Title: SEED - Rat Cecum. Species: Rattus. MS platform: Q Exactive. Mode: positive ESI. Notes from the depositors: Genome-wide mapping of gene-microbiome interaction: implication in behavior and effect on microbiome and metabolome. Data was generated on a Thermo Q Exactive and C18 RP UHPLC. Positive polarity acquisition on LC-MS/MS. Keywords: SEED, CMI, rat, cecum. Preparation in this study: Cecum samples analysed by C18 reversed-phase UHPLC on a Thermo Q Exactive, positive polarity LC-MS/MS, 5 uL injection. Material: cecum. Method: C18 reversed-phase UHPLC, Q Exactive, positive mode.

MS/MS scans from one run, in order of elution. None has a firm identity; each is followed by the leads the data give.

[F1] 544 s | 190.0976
**+++ [>40%]** 149.023, 190.098 [C10H12N3O+ precursor]
**++ [10-40%]** 107.061 [C6H7N2+ (C4H5NO lost)], 148.087 [C8H10N3+ (C2H2O lost)], 149.083 [C9H11NO+•], 172.088
**+ [<10%]** 108.056 [C5H6N3+ (C5H6O lost)], 149.072 [C8H9N2O+ (C2H3N lost)], 152.056, 173.083
Result: Ion C10H12N3O+, likely [M+H]+ of C10H11N3O; structure open. Estimated probability 0.80.
Structure candidates for C10H11N3O [M+H]+, most likely first: 2-(4-aminophenyl)-5-methyl-4H-pyrazol-3-one, CC1=NN(c2ccc(N)cc2)C(=O)C1: 21%; something else: 79%

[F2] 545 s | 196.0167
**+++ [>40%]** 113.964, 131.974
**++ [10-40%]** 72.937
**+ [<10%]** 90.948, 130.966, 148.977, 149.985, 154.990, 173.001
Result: Reads as inorganic or metal-containing ion. Estimated probability 0.80.

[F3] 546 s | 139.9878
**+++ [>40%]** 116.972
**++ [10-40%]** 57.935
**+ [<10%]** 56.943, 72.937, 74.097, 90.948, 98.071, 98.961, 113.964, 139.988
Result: Probably not a sample metabolite as such: nickel adduct ion, NiC4H6N2+. Estimated probability 0.60.

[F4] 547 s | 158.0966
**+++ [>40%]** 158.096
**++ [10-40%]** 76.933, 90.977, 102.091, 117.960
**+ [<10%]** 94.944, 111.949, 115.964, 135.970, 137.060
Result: Reads as inorganic or metal-containing ion. Estimated probability 0.80.

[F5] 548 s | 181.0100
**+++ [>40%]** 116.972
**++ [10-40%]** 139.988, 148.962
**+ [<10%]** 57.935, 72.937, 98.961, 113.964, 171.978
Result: Reads as inorganic or metal-containing ion. Estimated probability 0.80.

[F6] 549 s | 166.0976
**+++ [>40%]** 124.087 [C6H10N3+ (C2H2O lost)], 166.097 [C8H12N3O+ precursor]
**++ [10-40%]** 83.061 [C4H7N2+ (C4H5NO lost)], 102.956, 115.964, 116.972, 125.071 [C6H9N2O+ (C2H3N lost)], 125.082, 142.967, 148.087 [C8H10N3+ (H2O lost)]
Result: Ion C8H12N3O+, likely [M+H]+ of C8H11N3O; structure open. Estimated probability 0.81.

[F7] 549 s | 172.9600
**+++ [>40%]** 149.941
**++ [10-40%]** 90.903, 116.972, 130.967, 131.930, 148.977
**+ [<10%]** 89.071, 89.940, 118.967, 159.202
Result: Reads as inorganic or metal-containing ion. Estimated probability 0.80.

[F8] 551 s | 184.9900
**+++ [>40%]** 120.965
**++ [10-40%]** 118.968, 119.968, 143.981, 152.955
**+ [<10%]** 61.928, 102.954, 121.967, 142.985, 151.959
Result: Reads as inorganic or metal-containing ion. Estimated probability 0.80.

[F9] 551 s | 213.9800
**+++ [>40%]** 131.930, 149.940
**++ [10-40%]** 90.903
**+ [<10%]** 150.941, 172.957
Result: Reads as inorganic or metal-containing ion. Estimated probability 0.80.

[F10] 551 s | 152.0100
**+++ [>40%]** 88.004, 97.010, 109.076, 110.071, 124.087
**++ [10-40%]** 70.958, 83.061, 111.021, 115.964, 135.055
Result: Unknown.

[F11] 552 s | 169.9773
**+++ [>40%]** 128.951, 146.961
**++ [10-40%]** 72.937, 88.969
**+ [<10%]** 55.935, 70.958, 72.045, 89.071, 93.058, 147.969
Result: Reads as inorganic or metal-containing ion. Estimated probability 0.80.

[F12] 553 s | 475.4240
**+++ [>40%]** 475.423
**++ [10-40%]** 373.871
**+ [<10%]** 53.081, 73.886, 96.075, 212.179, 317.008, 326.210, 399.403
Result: Best ion formula, uncertain: C28H56N2NaO2+. This ion alone may not settle the call.

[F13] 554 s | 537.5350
**+++ [>40%]** 282.279 [C18H36NO+]
**++ [10-40%]** 281.294 [C18H37N2+], 299.305 [C18H39N2O+]
**+ [<10%]** 67.901, 73.044, 89.913, 153.832, 281.324
Result: [M+H]+ of C34H68N2O2; probably N-[2-(hexadecanoylamino)ethyl]hexadecanamide, CCCCCCCCCCCCCCCC(=O)NCCNC(=O)CCCCCCCCCCCCCCC or a near isomer. Likely class: Fatty Acyls. Estimated probability 0.72.
Structure candidates for C34H68N2O2 [M+H]+, most likely first: N-[2-(hexadecanoylamino)ethyl]hexadecanamide, CCCCCCCCCCCCCCCC(=O)NCCNC(=O)CCCCCCCCCCCCCCC: 72%; 2-hexyl-N-[2-(2-hexyldecanoylamino)ethyl]decanamide, CCCCCCCCC(CCCCCC)C(=O)NCCNC(=O)C(CCCCCC)CCCCCCCC: 4%; something else: 24%

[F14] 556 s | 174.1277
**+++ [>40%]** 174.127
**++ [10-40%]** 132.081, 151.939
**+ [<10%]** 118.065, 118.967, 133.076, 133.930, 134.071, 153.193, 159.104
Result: The ion is C12H16N+.

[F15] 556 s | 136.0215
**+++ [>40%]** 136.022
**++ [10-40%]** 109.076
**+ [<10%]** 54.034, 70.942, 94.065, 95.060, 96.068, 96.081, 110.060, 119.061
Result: Best ion formula, uncertain: C7H6NS+.

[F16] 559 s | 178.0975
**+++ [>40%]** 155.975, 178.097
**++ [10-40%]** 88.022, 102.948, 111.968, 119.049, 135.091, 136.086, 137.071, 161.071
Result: Best ion formula, uncertain: C9H12N3O+. This spectrum alone may not be enough to confirm it.

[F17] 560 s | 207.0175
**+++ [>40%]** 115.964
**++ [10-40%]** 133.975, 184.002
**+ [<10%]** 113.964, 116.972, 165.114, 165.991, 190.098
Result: Reads as inorganic or metal-containing ion. This scan alone may not settle the call. Estimated probability 0.78.

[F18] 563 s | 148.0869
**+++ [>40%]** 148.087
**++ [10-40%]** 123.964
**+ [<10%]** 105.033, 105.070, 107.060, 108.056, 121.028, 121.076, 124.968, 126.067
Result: The ion is C8H10N3+.

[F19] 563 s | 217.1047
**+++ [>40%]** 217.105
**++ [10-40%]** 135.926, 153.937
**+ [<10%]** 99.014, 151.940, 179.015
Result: Reads as inorganic or metal-containing ion. This scan alone may not settle the call. Estimated probability 0.78.

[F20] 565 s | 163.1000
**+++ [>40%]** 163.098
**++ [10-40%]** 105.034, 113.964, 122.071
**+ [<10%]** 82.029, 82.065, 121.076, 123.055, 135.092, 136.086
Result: Small ions: 135.092 C8H11N2+, 82.065 C5H8N+.

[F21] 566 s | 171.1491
**+++ [>40%]** 72.045 [C3H6NO+ (C6H13N lost)], 89.071 [C3H9N2O+ (C6H10 lost)], 171.149 [C9H19N2O+ precursor]
**++ [10-40%]** 72.937, 83.086 [C6H11+ (C3H8N2O lost)], 147.969
**+ [<10%]** 55.055 [C4H7+ (C5H12N2O lost)], 90.948, 99.948, 116.972
Result: [M+H]+ of C9H18N2O; best candidate, uncertain: 3-Cyclohexyl-1,1-dimethylurea, CN(C)C(=O)NC1CCCCC1. Estimated probability 0.58.
Structure candidates for C9H18N2O [M+H]+, most likely first: 3-Cyclohexyl-1,1-dimethylurea, CN(C)C(=O)NC1CCCCC1: 58%; something else: 42%

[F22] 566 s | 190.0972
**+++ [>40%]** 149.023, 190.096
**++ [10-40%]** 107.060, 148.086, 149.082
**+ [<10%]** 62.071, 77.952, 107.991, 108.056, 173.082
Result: Ion C10H12N3O+, likely [M+H]+ of C10H11N3O; structure open.

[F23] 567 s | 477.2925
**+++ [>40%]** 57.070 [C4H9+], 253.042 [C12H11FO3P+], 309.104 [C16H19FO3P+ (C12H24 lost)], 365.168 [C20H27FO3P+ (C8H16 lost)]
**+ [<10%]** 142.949, 144.899, 146.822, 147.117 [C11H15+], 366.170, 382.974
Result: Best ion formula, uncertain: C28H43FO3P+. Estimated probability 0.62.
Structure candidates for C28H42FO3P [M+H]+, most likely first: CC(C)(C)c1ccc(OP(=O)(F)Oc2ccc(C(C)(C)C)cc2C(C)(C)C)c(C(C)(C)C)c1: 49%; something else: 51%

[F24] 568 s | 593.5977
**+++ [>40%]** 310.309 [C20H40NO+]
**++ [10-40%]** 309.326 [C20H41N2+], 311.313, 327.337 [C20H43N2O+]
**+ [<10%]** 328.339
Result: [M+H]+ of C38H76N2O2; probably CCCCCCCCCCCCCCCCCC(=O)NCCNC(=O)CCCCCCCCCCCCCCCCC or a near isomer. Likely class: Fatty Acyls. Estimated probability 0.75.
Structure candidates for C38H76N2O2 [M+H]+, most likely first: CCCCCCCCCCCCCCCCCC(=O)NCCNC(=O)CCCCCCCCCCCCCCCCC: 75%; something else: 25%

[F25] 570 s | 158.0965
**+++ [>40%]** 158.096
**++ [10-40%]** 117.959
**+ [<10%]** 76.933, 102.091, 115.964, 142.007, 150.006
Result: Reads as inorganic or metal-containing ion. This scan alone may not settle the call. Estimated probability 0.78.

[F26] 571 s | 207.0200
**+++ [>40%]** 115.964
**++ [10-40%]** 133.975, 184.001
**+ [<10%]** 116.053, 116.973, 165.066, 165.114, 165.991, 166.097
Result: Reads as inorganic or metal-containing ion. This scan alone may not settle the call. Estimated probability 0.78.

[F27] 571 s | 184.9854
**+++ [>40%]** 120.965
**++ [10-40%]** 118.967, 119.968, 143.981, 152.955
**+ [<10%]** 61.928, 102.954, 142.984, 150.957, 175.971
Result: Reads as inorganic or metal-containing ion. Estimated probability 0.80.

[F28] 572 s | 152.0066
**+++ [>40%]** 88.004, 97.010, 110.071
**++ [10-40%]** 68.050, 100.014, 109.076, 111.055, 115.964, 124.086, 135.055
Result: Unassigned.

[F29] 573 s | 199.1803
**+++ [>40%]** 74.097 [C4H12N+ (C7H11NO lost)], 117.959
**++ [10-40%]** 100.076 [C5H10NO+ (C6H13N lost)], 199.180 [C11H23N2O+ precursor]
**+ [<10%]** 72.044, 80.983, 115.964, 133.974, 135.970, 158.154 [C9H20NO+ (C2H3N lost)]
Result: Ion C11H23N2O+, likely [M+H]+ of C11H22N2O; structure open. Likely class: Organic carbonic acids and derivatives. Estimated probability 0.76.
Structure candidates for C11H22N2O [M+H]+, most likely first: 3-cyclohexyl-1,1-diethylurea, CCN(CC)C(=O)NC1CCCCC1: 49%; something else: 51%

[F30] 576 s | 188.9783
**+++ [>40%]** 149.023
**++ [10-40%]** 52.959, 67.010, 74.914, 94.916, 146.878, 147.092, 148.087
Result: Not annotated.

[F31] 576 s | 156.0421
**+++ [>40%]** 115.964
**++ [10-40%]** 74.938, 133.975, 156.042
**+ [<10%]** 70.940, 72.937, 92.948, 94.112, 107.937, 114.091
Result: Reads as inorganic or metal-containing ion. Estimated probability 0.80.

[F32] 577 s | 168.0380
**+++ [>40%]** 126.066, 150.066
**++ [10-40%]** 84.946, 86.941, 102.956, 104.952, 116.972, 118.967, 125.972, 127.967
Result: Reads as inorganic or metal-containing ion. This scan alone may not settle the call. Estimated probability 0.78.

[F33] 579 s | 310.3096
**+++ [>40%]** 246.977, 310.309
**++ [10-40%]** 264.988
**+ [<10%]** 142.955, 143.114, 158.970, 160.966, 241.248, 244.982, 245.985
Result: The ion is C20H40NO+. May be an in-source fragment.

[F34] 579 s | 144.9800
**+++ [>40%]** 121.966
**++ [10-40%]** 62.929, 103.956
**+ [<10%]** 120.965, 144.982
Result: Reads as inorganic or metal-containing ion. This scan alone may not settle the call. Estimated probability 0.78.
